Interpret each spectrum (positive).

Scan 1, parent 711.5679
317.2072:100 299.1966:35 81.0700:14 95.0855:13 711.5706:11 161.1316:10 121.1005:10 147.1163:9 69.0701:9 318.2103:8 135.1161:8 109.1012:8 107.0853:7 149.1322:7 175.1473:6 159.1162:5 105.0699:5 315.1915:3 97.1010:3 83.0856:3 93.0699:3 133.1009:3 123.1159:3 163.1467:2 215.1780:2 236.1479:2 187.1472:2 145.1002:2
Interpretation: By mass alone: 149.1322 C11H17+, 109.1012 C8H13+, 107.0853 C8H11+, 105.0699 C8H9+, 95.0855 C7H11+, 81.0700 C6H9+, 69.0701 C5H9+. Formula: undetermined. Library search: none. tR 49 s.

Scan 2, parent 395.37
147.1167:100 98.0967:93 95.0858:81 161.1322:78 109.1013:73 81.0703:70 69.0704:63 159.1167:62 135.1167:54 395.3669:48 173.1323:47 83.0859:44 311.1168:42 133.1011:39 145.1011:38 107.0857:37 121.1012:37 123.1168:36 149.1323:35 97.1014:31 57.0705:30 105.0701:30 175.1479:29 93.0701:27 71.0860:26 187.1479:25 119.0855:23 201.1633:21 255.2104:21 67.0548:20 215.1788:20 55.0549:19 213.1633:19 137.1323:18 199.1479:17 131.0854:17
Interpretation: By mass alone: 173.1323 C13H17+, 161.1322 C12H17+, 159.1167 C12H15+, 149.1323 C11H17+, 147.1167 C11H15+, 145.1011 C11H13+, 137.1323 C10H17+, 131.0854 C10H11+, 123.1168 C9H15+, 119.0855 C9H11+, 109.1013 C8H13+, 107.0857 C8H11+, 105.0701 C8H9+, 98.0967 C6H12N+, 97.1014 C7H13+, 95.0858 C7H11+, 93.0701 C7H9+, 83.0859 C6H11+, 81.0703 C6H9+, 71.0860 C5H11+, 69.0704 C5H9+, 67.0548 C5H7+. Formula: undetermined. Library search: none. tR 50 s.

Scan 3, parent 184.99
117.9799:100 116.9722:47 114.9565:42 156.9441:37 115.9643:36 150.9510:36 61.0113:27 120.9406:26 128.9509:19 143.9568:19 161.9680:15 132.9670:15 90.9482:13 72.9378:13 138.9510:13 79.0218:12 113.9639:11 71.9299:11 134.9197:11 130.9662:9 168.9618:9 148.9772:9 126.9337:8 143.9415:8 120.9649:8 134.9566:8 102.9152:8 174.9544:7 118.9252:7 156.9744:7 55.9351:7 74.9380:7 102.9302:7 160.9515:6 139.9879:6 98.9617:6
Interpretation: Reads as inorganic or metal-containing ion. (p = 0.80). tR 50 s.

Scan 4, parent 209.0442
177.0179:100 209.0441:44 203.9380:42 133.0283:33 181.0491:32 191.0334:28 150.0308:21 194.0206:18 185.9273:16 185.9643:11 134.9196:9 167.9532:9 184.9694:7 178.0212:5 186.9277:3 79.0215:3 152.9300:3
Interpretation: Formula: undetermined. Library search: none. tR 73 s.

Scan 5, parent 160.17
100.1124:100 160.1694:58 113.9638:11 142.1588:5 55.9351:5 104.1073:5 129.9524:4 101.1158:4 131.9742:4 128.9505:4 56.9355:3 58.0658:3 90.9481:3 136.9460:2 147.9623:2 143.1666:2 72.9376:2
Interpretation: By mass alone: 142.1588 C9H20N+, 100.1124 C6H14N+. Formula: undetermined. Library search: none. tR 110 s.

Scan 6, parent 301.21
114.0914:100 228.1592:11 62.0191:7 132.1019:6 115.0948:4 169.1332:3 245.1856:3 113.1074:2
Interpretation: By mass alone: 132.1019 C6H14NO2+. Formula: undetermined. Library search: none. tR 116 s.

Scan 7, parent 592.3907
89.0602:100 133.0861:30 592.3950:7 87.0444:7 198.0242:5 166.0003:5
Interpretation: By mass alone: 89.0602 C4H9O2+, 87.0444 C4H7O2+. Possible markers: 89.0602 (polyethylene glycol unit). Formula: undetermined. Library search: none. tR 122 s.

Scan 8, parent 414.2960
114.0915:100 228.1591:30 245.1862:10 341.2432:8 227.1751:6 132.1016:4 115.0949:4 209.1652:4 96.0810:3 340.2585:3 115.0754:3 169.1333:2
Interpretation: By mass alone: 114.0915 C6H12NO+. Formula: undetermined. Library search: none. tR 131 s.

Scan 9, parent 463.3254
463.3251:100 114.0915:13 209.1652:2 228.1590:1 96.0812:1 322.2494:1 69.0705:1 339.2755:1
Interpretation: By mass alone: 114.0915 C6H12NO+, 96.0812 C6H10N+. Formula: undetermined. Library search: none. tR 143 s.

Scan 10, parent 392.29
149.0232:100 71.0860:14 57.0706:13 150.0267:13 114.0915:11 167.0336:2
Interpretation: By mass alone: 114.0915 C6H12NO+, 71.0860 C5H11+. Formula: undetermined. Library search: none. tR 165 s.

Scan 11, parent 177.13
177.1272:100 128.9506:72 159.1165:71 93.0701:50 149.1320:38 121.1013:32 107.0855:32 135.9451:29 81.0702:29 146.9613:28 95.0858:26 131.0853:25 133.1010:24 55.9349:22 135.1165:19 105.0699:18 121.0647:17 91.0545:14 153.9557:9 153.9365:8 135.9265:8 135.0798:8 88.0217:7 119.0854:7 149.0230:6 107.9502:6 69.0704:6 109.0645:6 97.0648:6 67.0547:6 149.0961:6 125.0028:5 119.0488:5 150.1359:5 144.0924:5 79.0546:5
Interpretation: Formula: undetermined. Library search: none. tR 198 s.

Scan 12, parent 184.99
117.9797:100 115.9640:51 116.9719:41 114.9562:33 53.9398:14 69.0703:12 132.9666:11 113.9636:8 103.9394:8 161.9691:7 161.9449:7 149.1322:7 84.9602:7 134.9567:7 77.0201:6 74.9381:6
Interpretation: Reads as inorganic or metal-containing ion. (p = 0.80). tR 211 s.

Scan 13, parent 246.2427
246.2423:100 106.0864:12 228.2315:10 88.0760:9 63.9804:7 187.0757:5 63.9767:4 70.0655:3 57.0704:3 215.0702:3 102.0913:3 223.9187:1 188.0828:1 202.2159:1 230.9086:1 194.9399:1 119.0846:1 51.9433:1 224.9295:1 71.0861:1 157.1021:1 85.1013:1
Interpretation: By mass alone: 106.0864 C4H12NO2+, 102.0913 C5H12NO+, 88.0760 C4H10NO+, 85.1013 C6H13+, 71.0861 C5H11+, 57.0704 C4H9+. Formula: undetermined. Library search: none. tR 212 s.

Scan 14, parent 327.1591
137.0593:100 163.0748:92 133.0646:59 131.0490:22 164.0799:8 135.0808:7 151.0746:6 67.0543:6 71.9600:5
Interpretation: By mass alone: 135.0808 C9H11O+, 67.0543 C5H7+. Formula: undetermined. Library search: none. tR 217 s.

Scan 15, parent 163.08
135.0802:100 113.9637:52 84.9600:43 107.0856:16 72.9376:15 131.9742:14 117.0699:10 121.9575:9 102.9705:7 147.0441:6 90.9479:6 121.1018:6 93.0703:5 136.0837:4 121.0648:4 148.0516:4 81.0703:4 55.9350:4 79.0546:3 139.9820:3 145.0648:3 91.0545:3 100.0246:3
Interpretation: Formula: undetermined. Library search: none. tR 230 s.

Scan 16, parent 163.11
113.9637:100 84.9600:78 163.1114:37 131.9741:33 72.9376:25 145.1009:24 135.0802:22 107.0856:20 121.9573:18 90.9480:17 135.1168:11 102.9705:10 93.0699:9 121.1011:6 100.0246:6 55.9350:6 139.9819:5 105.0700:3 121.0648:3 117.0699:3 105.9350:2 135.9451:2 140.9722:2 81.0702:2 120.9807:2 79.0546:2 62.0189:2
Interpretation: By mass alone: 145.1009 C11H13+, 135.0802 C9H11O+, 107.0856 C8H11+, 93.0699 C7H9+. Formula: undetermined. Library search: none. tR 234 s.

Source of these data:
Organism: Euphorbiaceae
MS platform: Q-Exactive Plus
Preparation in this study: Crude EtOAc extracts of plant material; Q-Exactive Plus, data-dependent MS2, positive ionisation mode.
Material: plant crude extract
Setting: New Caledonia
Method: Q-Exactive Plus, ddMS2, positive mode
Extract: ethyl acetate
Study: New Caledonian Euphorbiaceae part1
